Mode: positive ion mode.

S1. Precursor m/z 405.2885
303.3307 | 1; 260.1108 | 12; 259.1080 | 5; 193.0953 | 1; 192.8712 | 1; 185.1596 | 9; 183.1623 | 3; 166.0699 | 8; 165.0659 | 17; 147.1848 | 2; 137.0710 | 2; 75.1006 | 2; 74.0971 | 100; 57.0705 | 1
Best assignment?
By mass alone: 165.0659 C8H9N2O2+, 74.0971 C4H12N+. No formula scored well. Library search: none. Eluted at 2.6 min.

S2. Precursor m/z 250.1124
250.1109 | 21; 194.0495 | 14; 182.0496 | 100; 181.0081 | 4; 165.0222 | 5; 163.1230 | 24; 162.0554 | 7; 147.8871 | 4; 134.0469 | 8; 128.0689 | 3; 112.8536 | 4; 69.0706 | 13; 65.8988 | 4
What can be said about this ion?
[M+H]+ of C11H15N5S; best candidate, uncertain: N-(3-methylbut-2-enyl)-2-methylsulfanyl-7H-purin-6-amine, CSc1nc(NCC=C(C)C)c2[nH]cnc2n1. Estimated probability 0.59. Eluted at 3.2 min.
Assigned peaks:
69.0706 = C5H9+
134.0469 = C5H4N5+
163.1230 = C10H15N2+
182.0496 = C6H8N5S+
194.0495 = C7H8N5S+
250.1109 = C11H16N5S+ precursor
Candidates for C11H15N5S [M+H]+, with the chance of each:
N-(3-methylbut-2-enyl)-2-methylsulfanyl-7H-purin-6-amine, CSc1nc(NCC=C(C)C)c2[nH]cnc2n1 (59%)
none of these (41%)

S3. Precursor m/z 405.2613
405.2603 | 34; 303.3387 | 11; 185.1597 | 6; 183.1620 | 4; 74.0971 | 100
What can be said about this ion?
Composition C22H38NaO5+; not identified further. Another ion of the same compound would help confirm this. Some main peaks are unassigned, so the spectrum may be mixed. Eluted at 5.1 min.

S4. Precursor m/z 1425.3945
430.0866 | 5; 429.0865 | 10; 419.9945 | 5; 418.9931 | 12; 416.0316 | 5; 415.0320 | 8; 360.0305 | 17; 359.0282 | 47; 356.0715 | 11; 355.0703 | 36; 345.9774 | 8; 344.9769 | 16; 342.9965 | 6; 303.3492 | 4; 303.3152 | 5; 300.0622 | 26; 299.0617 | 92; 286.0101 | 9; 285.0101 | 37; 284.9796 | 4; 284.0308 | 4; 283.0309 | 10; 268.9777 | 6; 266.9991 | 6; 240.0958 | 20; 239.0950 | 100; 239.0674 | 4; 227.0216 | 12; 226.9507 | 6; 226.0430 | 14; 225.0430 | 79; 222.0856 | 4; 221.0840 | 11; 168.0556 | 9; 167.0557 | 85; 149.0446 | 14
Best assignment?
Reads as siloxane background ion. Estimated probability 0.95. Eluted at 7.5 min.

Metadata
Source: Bacillus subtilis
Sample: treatment: sulfamethoxazole
Data set: ChemProp2-Xenobiotic Metabolism
MassIVE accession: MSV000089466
